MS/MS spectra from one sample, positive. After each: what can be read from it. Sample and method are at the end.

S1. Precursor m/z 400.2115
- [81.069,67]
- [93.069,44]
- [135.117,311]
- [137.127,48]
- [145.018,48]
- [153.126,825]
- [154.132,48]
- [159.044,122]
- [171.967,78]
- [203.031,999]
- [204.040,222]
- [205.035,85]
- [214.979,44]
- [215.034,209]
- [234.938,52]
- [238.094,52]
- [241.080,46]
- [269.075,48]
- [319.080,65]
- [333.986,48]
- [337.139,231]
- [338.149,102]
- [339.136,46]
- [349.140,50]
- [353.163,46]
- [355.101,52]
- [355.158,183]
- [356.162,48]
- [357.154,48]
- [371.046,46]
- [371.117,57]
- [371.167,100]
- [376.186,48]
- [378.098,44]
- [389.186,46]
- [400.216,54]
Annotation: Ion formula probably C23H30NO5+. A better scan would help confirm this. Some main peaks are unassigned, so the spectrum may be mixed. It comes off at 6.7 min.

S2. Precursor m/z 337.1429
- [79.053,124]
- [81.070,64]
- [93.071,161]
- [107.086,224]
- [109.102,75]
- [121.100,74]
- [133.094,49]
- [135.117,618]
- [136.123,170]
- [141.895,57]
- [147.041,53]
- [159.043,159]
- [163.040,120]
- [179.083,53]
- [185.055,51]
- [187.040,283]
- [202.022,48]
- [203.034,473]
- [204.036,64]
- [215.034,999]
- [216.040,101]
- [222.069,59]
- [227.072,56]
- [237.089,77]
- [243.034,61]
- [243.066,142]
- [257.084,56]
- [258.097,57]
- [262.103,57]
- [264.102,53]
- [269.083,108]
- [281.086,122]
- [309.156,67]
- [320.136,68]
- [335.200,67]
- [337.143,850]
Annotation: Ion formula probably C21H21O4+. A better scan would help confirm this. Confidence 0.84. It comes off at 6.7 min.
Assigned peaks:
  79.053 = C6H7+
  81.070 = C6H9+
  93.071 = C7H9+
  107.086 = C8H11+
  109.102 = C8H13+
  121.100 = C9H13+
  135.117 = C10H15+
  159.043 = C10H7O2+ (loss of C11H14O2)
  203.034 = C11H7O4+ (loss of C10H14)
  215.034 = C12H7O4+ (loss of C9H14)
  337.143 = C21H21O4+ precursor

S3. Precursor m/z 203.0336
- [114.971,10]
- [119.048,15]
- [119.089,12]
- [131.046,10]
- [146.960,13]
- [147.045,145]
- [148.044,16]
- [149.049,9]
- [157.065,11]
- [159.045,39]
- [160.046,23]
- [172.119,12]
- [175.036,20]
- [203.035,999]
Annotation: Ion C11H7O4+, likely [M+H]+ of C11H6O4; structure open. Class: Coumarins and derivatives. A better scan would help confirm this. Confidence 0.93. It comes off at 6.7 min.
Candidates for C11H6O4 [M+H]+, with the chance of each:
  Bergaptol, O=c1ccc2c(O)c3ccoc3cc2o1: 9%
  Isobergaptol, O=c1ccc2c(O)cc3occc3c2o1: 8%
  O=c1ccc2cc3c(cc2o1)OC1OC31: 6%
  Heratomol, O=c1ccc2cc(O)c3occc3c2o1: 3%
  none of these: 74%
Assigned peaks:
  147.045 = C9H7O2+ (loss of C2O2)
  159.045 = C10H7O2+ (loss of CO2)
  203.035 = C11H7O4+ precursor

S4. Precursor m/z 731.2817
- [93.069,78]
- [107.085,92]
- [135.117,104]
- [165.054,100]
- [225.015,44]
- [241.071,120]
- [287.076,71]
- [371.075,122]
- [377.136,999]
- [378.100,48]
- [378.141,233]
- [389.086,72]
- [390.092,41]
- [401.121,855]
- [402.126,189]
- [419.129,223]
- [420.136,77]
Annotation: Ion formula probably C42H44NaO10+. Confidence 0.51. It comes off at 6.7 min.
Assigned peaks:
  93.069 = C7H9+
  107.085 = C8H11+
  135.117 = C10H15+
  165.054 = C9H9O3+
  225.015 = C11H6NaO4+
  241.071 = C11H13O6+
  287.076 = C12H15O8+
  371.075 = C19H15O8+
  377.136 = C21H22NaO5+
  389.086 = C19H17O9+
  401.121 = C19H22NaO8+

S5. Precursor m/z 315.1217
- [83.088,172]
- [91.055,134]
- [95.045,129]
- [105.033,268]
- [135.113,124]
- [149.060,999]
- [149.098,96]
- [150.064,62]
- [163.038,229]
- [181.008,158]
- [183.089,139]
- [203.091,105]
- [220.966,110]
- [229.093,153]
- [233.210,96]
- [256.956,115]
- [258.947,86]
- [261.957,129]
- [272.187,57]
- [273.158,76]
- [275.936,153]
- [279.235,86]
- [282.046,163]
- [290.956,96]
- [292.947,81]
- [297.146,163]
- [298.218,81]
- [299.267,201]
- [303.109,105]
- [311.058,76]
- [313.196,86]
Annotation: Ion formula probably C18H19O5+. A better scan would help confirm this. Some main peaks are unassigned, so the spectrum may be mixed. It comes off at 6.8 min.

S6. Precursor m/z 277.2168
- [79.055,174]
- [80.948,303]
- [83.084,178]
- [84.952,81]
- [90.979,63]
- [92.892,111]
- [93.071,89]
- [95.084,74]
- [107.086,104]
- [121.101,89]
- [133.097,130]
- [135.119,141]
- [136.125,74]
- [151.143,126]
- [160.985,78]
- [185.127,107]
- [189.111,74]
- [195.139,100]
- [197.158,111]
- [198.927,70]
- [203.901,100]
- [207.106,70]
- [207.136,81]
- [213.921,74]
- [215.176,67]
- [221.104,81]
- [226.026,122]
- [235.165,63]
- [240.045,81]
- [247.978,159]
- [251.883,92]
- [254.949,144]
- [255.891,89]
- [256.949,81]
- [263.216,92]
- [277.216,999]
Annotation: Ion formula probably C18H29O2+. A better scan would help confirm this. It comes off at 6.8 min.

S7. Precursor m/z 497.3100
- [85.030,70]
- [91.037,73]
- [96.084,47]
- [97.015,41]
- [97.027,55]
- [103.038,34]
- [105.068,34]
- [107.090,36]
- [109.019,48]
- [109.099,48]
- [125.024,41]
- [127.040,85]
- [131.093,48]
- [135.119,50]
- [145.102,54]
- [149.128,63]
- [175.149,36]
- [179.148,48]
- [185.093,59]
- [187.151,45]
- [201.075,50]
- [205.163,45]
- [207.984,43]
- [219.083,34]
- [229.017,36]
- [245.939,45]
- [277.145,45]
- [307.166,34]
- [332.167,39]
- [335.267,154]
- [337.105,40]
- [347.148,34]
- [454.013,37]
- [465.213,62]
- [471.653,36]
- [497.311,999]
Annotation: Ion formula probably C27H45O8+. A better scan would help confirm this. It comes off at 6.9 min.

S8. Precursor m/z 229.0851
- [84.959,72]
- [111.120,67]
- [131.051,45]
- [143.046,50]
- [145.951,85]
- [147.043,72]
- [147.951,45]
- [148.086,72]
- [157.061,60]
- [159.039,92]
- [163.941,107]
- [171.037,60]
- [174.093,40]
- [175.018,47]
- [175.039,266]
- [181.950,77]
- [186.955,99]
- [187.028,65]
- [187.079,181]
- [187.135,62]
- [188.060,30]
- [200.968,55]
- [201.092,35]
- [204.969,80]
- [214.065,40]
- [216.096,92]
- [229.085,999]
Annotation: Ion formula C14H13O3+; adduct and structure open. A better scan would help confirm this. It comes off at 6.9 min.

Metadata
Species: Citrus sinensis
Acquired on: maXis 4G
Preparation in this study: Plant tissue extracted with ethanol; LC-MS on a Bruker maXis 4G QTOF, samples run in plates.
Material: Leaf
Hlb disease rating: 1
Strain: Ruby Red
Genotype: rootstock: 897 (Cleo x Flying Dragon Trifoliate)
Health: Non-Survivor
Project: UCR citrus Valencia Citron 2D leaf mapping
